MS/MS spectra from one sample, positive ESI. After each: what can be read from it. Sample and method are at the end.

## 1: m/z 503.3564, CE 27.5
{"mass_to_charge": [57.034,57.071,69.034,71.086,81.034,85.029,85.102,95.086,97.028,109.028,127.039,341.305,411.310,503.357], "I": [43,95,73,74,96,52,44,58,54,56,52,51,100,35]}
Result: Likely the lipid MGMG 18:0 (C27H52O9, [M+H-H2O]+). (p = 0.76).
Annotated peaks: 57.034 = C3H5O+; 57.071 = C4H9+; 69.034 = C4H5O+; 71.086 = C5H11+; 81.034 = C5H5O+; 85.029 = C4H5O2+; 85.102 = C6H13+; 95.086 = C7H11+; 97.028 = C5H5O2+; 109.028 = C6H5O2+; 127.039 = C6H7O3+; 341.305 = C21H41O3+; 411.310 = C24H43O5+ (loss of C3H8O3); 503.357 = C27H51O8+ (precursor)

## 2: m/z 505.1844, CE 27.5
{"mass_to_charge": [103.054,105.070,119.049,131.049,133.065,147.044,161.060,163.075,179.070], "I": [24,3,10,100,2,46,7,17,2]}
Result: Tentative formulas, best first: C29H29O8+, score 0.62; C21H33N2O10S+, score 0.09. The first would be C29H28O8 as [M+H]+. Under C29H29O8+: peaks explained: 163.075 C10H11O2+, 161.060 C10H9O2+, 147.044 C9H7O2+, 131.049 C9H7O+, 119.049 C8H7O+, 103.054 C8H7+.

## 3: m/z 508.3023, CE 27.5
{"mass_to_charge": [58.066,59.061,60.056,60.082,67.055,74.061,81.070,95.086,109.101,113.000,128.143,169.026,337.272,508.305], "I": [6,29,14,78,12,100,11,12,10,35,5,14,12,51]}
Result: Small ions: 109.101 C8H13+, 95.086 C7H11+, 81.070 C6H9+, 74.061 C3H8NO+, 67.055 C5H7+, 60.082 C3H10N+, 59.061 C2H7N2+, 58.066 C3H8N+.

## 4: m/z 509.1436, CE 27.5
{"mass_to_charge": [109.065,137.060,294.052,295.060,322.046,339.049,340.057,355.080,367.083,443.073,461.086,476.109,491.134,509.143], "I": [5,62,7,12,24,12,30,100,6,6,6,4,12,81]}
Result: Likely formula C27H24O10 ([M+H]+, ion C27H25O10+). (p = 0.83).
Candidates for C27H24O10 [M+H]+, with the chance of each: COc1cc(C2c3c(cc(OC)c(O)c3OC)-c3oc4cc(O)cc(O)c4c(=O)c3C2CO)ccc1O, p=0.14; not listed, p=0.86
Annotated peaks: 109.065 = C7H9O+; 137.060 = C8H9O2+; 295.060 = C17H11O5+; 339.049 = C18H11O7+; 340.057 = C18H12O7+•; 355.080 = C19H15O7+; 461.086 = C25H17O9+ (loss of C2H8O); 491.134 = C27H23O9+ (loss of H2O); 509.143 = C27H25O10+ (precursor)

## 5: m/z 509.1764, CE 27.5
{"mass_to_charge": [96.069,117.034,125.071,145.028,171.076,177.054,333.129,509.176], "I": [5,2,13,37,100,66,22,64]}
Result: Tentative formulas, best first: C23H29N2O11+, score 0.65. Under C23H29N2O11+: fragment formulas: 333.129 C13H21N2O8+, 177.054 C10H9O3+, 171.076 C7H11N2O3+, 145.028 C9H5O2+, 125.071 C6H9N2O+.

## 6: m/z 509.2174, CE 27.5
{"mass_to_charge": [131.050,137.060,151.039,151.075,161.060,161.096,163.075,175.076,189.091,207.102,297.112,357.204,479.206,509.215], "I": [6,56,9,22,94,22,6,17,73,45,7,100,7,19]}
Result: The ion is C29H33O8+. (p = 0.94).
Annotated peaks: 131.050 = C9H7O+; 137.060 = C8H9O2+; 151.039 = C8H7O3+; 151.075 = C9H11O2+; 161.060 = C10H9O2+; 161.096 = C11H13O+; 163.075 = C10H11O2+; 175.076 = C11H11O2+; 189.091 = C12H13O2+; 207.102 = C12H15O3+; 297.112 = C18H17O4+; 479.206 = C28H31O7+ (loss of CH2O); 509.215 = C29H33O8+ (precursor)

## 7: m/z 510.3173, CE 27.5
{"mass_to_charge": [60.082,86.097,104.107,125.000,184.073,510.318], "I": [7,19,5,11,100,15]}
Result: A weak lead: LPC 16:1;O, C24H48NO8P, [M+H]+. (p = 0.93).
Annotated peaks: 60.082 = C3H10N+; 86.097 = C5H12N+; 104.107 = C5H14NO+; 125.000 = C2H6O4P+; 184.073 = C5H15NO4P+; 510.318 = C24H49NO8P+ (precursor)

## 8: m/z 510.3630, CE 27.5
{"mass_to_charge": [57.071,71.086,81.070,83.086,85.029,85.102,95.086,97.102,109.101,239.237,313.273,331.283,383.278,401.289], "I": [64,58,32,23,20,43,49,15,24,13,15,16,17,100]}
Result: Tentatively CCCCCCCCCCCCCCCC(=O)OCC1OC(OCC(O)CO)C(O)C(O)C1O or a related isomer (C25H48O9, [M+NH4]+). (p = 0.51).
Candidates for C25H48O9 [M+NH4]+, with the chance of each: CCCCCCCCCCCCCCCC(=O)OCC1OC(OCC(O)CO)C(O)C(O)C1O, p=0.23; not listed, p=0.77
Annotated peaks: 57.071 = C4H9+; 71.086 = C5H11+; 81.070 = C6H9+; 83.086 = C6H11+; 85.029 = C4H5O2+; 85.102 = C6H13+; 95.086 = C7H11+; 97.102 = C7H13+; 109.101 = C8H13+; 239.237 = C16H31O+; 313.273 = C19H37O3+; 383.278 = C22H39O5+; 401.289 = C22H41O6+

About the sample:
Organism listed for the study: Oryza sativa
Acquired on: Q Exactive
Title: Reference metabolome of Oryza sativa, several tissues, redundant spectra removed
